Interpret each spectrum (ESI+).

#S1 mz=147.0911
92.0466 (21); 119.0602 (91) <C7H7N2+ (C2H4 lost)>; 131.0598 (39) <C8H7N2+ (CH4 lost)>; 132.0680 (618); 133.0726 (67);
147.0922 (999) <C9H11N2+ (precursor)>
Which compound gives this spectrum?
Tentatively 2-Ethylbenzimidazole, CCc1nc2ccccc2[nH]1 (C9H10N2, [M+H]+). Elutes at 77 s.
Ranked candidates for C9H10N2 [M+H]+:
  2-Ethylbenzimidazole, CCc1nc2ccccc2[nH]1 0.64
  not listed 0.36

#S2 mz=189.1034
131.0610 (372) <C8H7N2+ (C3H6O lost)>; 132.0660 (201); 145.0802 (68); 146.0856 (53); 189.1045 (999)
Annotation?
Ion C11H13N2O+, likely [M+H]+ of C11H12N2O; structure open. Elutes at 86 s.
Ranked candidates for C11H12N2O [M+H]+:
  4-imidazo[1,2-a]pyridin-7-ylbutan-2-one, CC(=O)CCc1ccn2ccnc2c1 0.08
  4-imidazo[1,2-a]pyridin-3-ylbutan-2-one, CC(=O)CCc1cnc2ccccn12 0.05
  not listed 0.87

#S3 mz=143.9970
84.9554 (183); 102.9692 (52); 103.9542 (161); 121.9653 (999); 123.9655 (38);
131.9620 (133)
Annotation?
Reads as inorganic or metal-containing ion. Elutes at 608 s.

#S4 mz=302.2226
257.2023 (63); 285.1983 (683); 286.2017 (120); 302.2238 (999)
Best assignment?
Tentative formulas, best first: C18H28N3O+ (score 0.84, explains 100%). Top candidate: [M+H]+ of C18H27N3O. If C18H28N3O+: fragments: 285.1983 C18H25N2O+, 257.2023 C17H25N2+. Elutes at 212 s.

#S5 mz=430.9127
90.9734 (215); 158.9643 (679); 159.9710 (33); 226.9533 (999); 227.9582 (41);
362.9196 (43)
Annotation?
Reads as inorganic or metal-containing ion. Elutes at 600 s.

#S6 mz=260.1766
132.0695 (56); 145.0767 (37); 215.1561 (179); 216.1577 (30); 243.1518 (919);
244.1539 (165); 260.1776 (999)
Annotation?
Ion C15H22N3O+, likely [M+H]+ of C15H21N3O; structure open. Elutes at 159 s.

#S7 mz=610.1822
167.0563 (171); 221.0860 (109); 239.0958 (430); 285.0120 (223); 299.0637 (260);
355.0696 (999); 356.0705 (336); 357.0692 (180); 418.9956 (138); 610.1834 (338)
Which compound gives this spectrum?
Reads as siloxane background ion. Elutes at 598 s.

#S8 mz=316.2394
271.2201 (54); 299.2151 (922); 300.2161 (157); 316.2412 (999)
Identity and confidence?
Tentative formulas, best first: C18H35ClNO+ (score 0.11, explains 74%). Elutes at 229 s.

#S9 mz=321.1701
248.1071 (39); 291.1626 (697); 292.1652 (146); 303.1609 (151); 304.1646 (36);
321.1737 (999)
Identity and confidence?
Reads as metal adduct ion. Elutes at 189 s.

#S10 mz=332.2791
95.0838 (170) <C7H11+>; 97.0644 (88) <C6H9O+>; 107.0843 (148) <C8H11+>; 109.0996 (183) <C8H13+>; 121.1012 (159) <C9H13+>;
135.1171 (714) <C10H15+ (C8H23NO4 lost)>; 153.1287 (297) <C10H17O+ (C8H21NO3 lost)>; 191.1814 (999); 192.1863 (135); 209.1913 (171)
What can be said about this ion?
Ion C18H38NO4+, likely [M+NH4]+ of C18H34O4; structure open. Elutes at 349 s.
Ranked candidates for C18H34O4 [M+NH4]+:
  CC(C)CC(C)(C#CC(C)(CC(C)C)OCCO)OCCO 0.49
  2-(2-hydroxyethoxy)ethyl (Z)-tetradec-9-enoate, CCCCC=CCCCCCCCC(=O)OCCOCCO 0.04
  not listed 0.47

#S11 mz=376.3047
107.0838 (152) <C8H11+>; 109.0998 (200) <C8H13+>; 121.1017 (126) <C9H13+>; 133.0869 (109); 135.1166 (674) <C10H15+>;
151.0977 (457) <C6H15O4+>; 153.1285 (167) <C10H17O+>; 191.1813 (999) <C14H23+ (C6H19NO5 lost)>; 192.1859 (120); 209.1917 (150)
Annotation?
Ion formula probably C20H42NO5+. Elutes at 352 s.

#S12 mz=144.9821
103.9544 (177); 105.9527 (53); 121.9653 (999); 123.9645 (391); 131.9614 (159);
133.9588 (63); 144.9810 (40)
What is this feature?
Reads as inorganic or metal-containing ion. Elutes at 603 s.

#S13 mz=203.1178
147.0565 (71) <C8H7N2O+ (C4H8 lost)>; 148.0634 (225); 149.0688 (24); 161.0713 (38) <C9H9N2O+ (C3H6 lost)>; 203.1201 (999) <C12H15N2O+ (precursor)>
Best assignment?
Ion C12H15N2O+, likely [M+H]+ of C12H14N2O; structure open. Elutes at 195 s.

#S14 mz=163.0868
92.0458 (53); 132.0680 (289); 133.0712 (42); 145.0773 (999) <C9H9N2+ (H2O lost)>; 146.0799 (81);
163.0876 (965) <C9H11N2O+ (precursor)>
Annotation?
Tentatively 2-(1H-benzimidazol-2-yl)ethanol, OCCc1nc2ccccc2[nH]1 (C9H10N2O, [M+H]+). Class: Benzimidazoles. Elutes at 37 s.
Ranked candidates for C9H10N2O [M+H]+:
  2-(1H-benzimidazol-2-yl)ethanol, OCCc1nc2ccccc2[nH]1 0.66
  2-(1H-pyrrolo[3,2-b]pyridin-2-yl)ethanol, OCCc1cc2ncccc2[nH]1 0.03
  not listed 0.31
